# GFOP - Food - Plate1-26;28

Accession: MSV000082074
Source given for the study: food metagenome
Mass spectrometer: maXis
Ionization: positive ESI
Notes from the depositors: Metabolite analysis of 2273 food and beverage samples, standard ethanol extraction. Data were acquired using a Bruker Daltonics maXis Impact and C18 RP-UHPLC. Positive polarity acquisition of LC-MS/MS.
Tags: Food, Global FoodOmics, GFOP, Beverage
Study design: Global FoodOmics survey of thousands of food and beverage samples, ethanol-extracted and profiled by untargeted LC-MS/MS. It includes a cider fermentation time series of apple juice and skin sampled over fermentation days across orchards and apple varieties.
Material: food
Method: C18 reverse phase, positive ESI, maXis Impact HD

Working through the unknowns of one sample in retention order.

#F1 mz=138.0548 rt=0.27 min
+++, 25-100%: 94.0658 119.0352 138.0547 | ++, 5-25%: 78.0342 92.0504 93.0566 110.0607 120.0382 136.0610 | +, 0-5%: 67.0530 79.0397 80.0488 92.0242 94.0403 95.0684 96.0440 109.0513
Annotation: The ion is C7H8NO2+. Class: Pyridines and derivatives.
Peak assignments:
- m/z 78.0342 C5H4N+ (C2H4O2 lost)
- m/z 80.0488 C5H6N+ (C2H2O2 lost)
- m/z 92.0504 C6H6N+ (CH2O2 lost)
- m/z 93.0566 C6H7N+•
- m/z 94.0658 C6H8N+ (CO2 lost)
- m/z 96.0440 C5H6NO+ (C2H2O lost)
- m/z 110.0607 C6H8NO+ (CO lost)
- m/z 138.0547 precursor

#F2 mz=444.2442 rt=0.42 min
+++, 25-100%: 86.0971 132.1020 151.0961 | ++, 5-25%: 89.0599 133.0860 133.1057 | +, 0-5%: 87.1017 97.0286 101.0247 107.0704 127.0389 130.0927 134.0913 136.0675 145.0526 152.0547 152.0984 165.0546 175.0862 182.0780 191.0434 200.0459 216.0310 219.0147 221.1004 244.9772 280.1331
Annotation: Ion formula probably C18H38NO11+. This spectrum alone may not be enough to confirm it.
Peak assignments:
- m/z 89.0599 C4H9O2+
- m/z 127.0389 C6H7O3+
- m/z 133.0860 C6H13O3+
- m/z 151.0961 C6H15O4+

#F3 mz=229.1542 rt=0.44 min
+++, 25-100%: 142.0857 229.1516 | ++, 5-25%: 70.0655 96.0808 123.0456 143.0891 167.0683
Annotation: Formula candidates: C11H21N2O3+ (62% of fragment height). Small ions: 96.0808 C6H10N+, 70.0655 C4H8N+.

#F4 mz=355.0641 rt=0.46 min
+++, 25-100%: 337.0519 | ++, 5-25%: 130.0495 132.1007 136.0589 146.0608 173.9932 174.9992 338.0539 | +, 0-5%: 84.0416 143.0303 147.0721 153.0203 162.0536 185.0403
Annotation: Neutral losses: H2O to 337.0519, C6H12O6 to 174.9992. Small ions: 130.0495 C5H8NO3+.

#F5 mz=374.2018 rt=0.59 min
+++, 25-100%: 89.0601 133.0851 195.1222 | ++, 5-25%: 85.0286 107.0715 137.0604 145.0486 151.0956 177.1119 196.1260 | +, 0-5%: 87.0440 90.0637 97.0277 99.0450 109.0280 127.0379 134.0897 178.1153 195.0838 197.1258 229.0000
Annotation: [M+NH4]+ of C14H28O10; a weak lead is OCCOCCOCCOCCOC1OC(CO)C(O)C(O)C1O or something close to it. Class: Organooxygen compounds.
Ranked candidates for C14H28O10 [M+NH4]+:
- OCCOCCOCCOCCOC1OC(CO)C(O)C(O)C1O: 68%
- not listed: 32%
Peak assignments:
- m/z 85.0286 C4H5O2+
- m/z 89.0601 C4H9O2+
- m/z 97.0277 C5H5O2+
- m/z 133.0851 C6H13O3+
- m/z 137.0604 C8H9O2+
- m/z 145.0486 C6H9O4+
- m/z 151.0956 C6H15O4+
- m/z 177.1119 C8H17O4+ (C6H15NO6 lost)
- m/z 195.1222 C8H19O5+ (C6H13NO5 lost)

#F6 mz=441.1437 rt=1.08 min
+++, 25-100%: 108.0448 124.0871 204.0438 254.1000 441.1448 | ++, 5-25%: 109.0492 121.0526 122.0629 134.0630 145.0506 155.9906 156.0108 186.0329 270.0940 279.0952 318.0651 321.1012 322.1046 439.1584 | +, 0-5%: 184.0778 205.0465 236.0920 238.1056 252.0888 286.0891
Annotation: [M+H]+ of C18H24N4O7S, probably Cc1cc(C)nc(NS(=O)(=O)c2ccc(NC3OC(CO)C(O)C(O)C3O)cc2)n1.
Ranked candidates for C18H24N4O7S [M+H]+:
- Cc1cc(C)nc(NS(=O)(=O)c2ccc(NC3OC(CO)C(O)C(O)C3O)cc2)n1: 73%
- not listed: 27%
Peak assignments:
- m/z 108.0448 C6H6NO+
- m/z 122.0629 C4H12NOS+
- m/z 124.0871 C6H10N3+ (*Nc1nc(C)cc(C)n1)
- m/z 134.0630 C5H12NOS+
- m/z 156.0108 C6H6NO2S+
- m/z 236.0920 C12H14NO4+
- m/z 270.0940 C16H16NOS+ (C2H9N3O6 lost)
- m/z 286.0891 C16H16NO2S+ (C2H9N3O5 lost)
- m/z 318.0651 C12H16NO7S+ (*S(=O)(=O)c1ccc(NC2OC(CO)C(O)C(O)C2O)cc1)
- m/z 441.1448 precursor

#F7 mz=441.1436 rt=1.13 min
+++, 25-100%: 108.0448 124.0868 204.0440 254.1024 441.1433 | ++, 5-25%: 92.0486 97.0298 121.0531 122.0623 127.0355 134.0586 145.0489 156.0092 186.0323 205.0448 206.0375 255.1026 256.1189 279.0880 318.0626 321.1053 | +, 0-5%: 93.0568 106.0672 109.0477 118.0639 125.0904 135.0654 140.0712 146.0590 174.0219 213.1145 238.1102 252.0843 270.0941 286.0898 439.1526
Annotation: [M+H]+ of C18H24N4O7S, probably Cc1cc(C)nc(NS(=O)(=O)c2ccc(NC3OC(CO)C(O)C(O)C3O)cc2)n1. Class: Benzene and substituted derivatives.
Ranked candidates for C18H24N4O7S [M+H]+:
- Cc1cc(C)nc(NS(=O)(=O)c2ccc(NC3OC(CO)C(O)C(O)C3O)cc2)n1: 74%
- not listed: 26%
Peak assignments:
- m/z 92.0486 C6H6N+
- m/z 108.0448 C6H6NO+
- m/z 121.0531 C7H7NO+•
- m/z 124.0868 C6H10N3+ (*Nc1nc(C)cc(C)n1)
- m/z 135.0654 C5H11O4+
- m/z 145.0489 C6H9O4+
- m/z 186.0323 C6H8N3O2S+ (*S(=O)(=O)Nc1nc(C)cc(C)n1)
- m/z 206.0375 C9H8N3OS+
- m/z 213.1145 C12H13N4+
- m/z 238.1102 C9H20NO4S+
- m/z 254.1024 C12H16NO5+ (*c1ccc(NC2OC(CO)C(O)C(O)C2O)cc1)
- m/z 256.1189 C12H18NO5+ (*c1ccc(NC2OC(CO)C(O)C(O)C2O)cc1)
- m/z 441.1433 precursor

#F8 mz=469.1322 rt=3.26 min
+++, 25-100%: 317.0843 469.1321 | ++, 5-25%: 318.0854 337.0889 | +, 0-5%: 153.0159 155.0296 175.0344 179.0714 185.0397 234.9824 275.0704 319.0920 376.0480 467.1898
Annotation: Likely Gaultherin, COC(=O)c1ccccc1OC1OC(COC2OCC(O)C(O)C2O)C(O)C(O)C1O or a close isomer (C19H26O12, [M+Na]+). Class: Organooxygen compounds.
Ranked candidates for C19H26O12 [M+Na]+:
- Gaultherin, COC(=O)c1ccccc1OC1OC(COC2OCC(O)C(O)C2O)C(O)C(O)C1O: 40%
- not listed: 60%
Peak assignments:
- m/z 153.0159 C5H6NaO4+
- m/z 317.0843 C11H18NaO9+ (C8H8O3 lost)
- m/z 337.0889 C14H18NaO8+ (C5H8O4 lost)
- m/z 469.1321 precursor
